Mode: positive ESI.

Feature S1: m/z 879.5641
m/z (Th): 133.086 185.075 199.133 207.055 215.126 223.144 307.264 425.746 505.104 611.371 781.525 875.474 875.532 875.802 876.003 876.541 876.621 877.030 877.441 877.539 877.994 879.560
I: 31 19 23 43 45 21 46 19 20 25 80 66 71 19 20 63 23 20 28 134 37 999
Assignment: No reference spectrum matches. No formula scored well. Low-mass fragments fit 133.086 C6H13O3+. Commonly read as 133.086 (polyethylene glycol unit), though other structures fit. tR 351 s.

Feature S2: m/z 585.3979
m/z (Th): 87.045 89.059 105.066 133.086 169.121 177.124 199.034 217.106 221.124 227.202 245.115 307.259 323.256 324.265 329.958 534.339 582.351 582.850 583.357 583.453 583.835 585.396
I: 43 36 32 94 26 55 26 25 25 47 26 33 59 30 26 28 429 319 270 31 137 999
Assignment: Best ion formula, uncertain: C30H58NaO9+. This spectrum alone may not be enough to confirm it. Much of the strong signal is not assigned to this ion. tR 359 s.

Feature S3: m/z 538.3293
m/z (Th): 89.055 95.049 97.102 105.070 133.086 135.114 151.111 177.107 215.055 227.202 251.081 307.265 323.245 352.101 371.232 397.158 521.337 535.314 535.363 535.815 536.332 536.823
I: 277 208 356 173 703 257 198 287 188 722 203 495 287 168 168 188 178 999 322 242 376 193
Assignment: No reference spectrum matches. No formula scored well. Low-mass fragments fit 151.111 C10H15O+, 133.086 C6H13O3+, 105.070 C8H9+, 97.102 C7H13+. Commonly read as 133.086 (polyethylene glycol unit), though other structures fit. tR 359 s.

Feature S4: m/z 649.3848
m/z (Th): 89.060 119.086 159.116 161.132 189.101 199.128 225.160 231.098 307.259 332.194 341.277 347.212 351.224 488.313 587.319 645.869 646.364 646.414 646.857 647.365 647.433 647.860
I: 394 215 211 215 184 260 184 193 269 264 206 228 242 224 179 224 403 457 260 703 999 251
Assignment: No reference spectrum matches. No formula scored well. Low-mass fragments fit 161.132 C12H17+, 159.116 C12H15+, 89.060 C4H9O2+. Commonly read as 89.060 (polyethylene glycol unit), though other structures fit. tR 337 s.

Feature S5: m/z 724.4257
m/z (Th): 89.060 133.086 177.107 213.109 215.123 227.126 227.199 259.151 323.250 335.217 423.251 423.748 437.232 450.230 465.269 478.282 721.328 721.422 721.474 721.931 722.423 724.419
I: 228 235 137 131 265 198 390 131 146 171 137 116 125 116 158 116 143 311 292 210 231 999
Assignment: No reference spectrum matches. No formula scored well. Low-mass fragments fit 133.086 C6H13O3+, 89.060 C4H9O2+. Commonly read as 133.086 (polyethylene glycol unit), 89.060 (polyethylene glycol unit), though other structures fit. tR 339 s.

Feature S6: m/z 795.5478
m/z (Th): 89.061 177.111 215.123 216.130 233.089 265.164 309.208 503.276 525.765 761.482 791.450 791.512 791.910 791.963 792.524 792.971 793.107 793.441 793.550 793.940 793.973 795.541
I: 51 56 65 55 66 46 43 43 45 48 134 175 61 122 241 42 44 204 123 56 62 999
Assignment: Best ion formula, uncertain: C39H80NaO14+. This ion alone may not settle the call. tR 341 s.

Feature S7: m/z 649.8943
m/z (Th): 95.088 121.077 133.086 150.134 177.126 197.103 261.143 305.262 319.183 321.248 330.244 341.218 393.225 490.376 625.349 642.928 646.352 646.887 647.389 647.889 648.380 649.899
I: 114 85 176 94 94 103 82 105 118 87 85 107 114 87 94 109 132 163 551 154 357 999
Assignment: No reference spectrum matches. No formula scored well. Low-mass fragments fit 133.086 C6H13O3+. Commonly read as 133.086 (polyethylene glycol unit), though other structures fit. tR 341 s.

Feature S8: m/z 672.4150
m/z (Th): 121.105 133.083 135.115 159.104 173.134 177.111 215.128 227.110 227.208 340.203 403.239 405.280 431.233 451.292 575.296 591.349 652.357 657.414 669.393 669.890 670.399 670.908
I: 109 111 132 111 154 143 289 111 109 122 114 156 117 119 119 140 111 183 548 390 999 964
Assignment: Best ion formula, uncertain: C37H60NaO9+. The selected precursor is its M+1 isotope peak. tR 337 s.
